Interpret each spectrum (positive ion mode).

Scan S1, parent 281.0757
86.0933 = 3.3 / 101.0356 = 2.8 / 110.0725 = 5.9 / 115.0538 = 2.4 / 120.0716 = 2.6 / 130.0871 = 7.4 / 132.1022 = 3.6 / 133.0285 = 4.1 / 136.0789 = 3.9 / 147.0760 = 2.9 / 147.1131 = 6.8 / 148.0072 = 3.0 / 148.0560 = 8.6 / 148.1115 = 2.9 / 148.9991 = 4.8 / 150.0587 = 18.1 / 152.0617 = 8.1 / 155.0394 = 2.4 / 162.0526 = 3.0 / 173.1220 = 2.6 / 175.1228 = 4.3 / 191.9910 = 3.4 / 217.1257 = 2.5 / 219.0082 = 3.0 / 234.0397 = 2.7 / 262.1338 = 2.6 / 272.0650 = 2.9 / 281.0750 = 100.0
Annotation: Fragments with one fitting formula: 147.0760 C5H11N2O3+, 130.0871 C6H12NO2+, 115.0538 C9H7+. Retention time: 0.3 min.

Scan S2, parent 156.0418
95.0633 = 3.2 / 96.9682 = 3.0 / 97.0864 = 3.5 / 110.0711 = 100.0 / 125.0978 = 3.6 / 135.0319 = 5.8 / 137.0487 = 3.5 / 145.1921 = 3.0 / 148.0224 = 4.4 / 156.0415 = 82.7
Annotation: Best ion formula, uncertain: C5H11KNO2+. This ion alone may not settle the call. Retention time: 0.3 min.

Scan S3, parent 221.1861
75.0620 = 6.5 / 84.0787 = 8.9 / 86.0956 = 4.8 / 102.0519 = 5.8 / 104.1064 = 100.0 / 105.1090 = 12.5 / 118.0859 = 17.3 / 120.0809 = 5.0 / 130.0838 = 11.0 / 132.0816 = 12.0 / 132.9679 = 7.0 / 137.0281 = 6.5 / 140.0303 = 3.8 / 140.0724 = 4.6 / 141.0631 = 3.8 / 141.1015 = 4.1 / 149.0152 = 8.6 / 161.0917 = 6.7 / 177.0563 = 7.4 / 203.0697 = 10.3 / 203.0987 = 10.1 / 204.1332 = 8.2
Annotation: Fragments with one fitting formula: 118.0859 C5H12NO2+, 104.1064 C5H14NO+. Retention time: 0.3 min.

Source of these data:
Sample origin: Mus musculus
MS platform: maXis
Antibiotics: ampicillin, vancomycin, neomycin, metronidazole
Strain: C57Bl/6
Material: feces
Treatment: high-fat diet
Time: 11 months
Extract: ethanol-water (9:1)
Health: NASH, obesity, HCC, ABX
Method: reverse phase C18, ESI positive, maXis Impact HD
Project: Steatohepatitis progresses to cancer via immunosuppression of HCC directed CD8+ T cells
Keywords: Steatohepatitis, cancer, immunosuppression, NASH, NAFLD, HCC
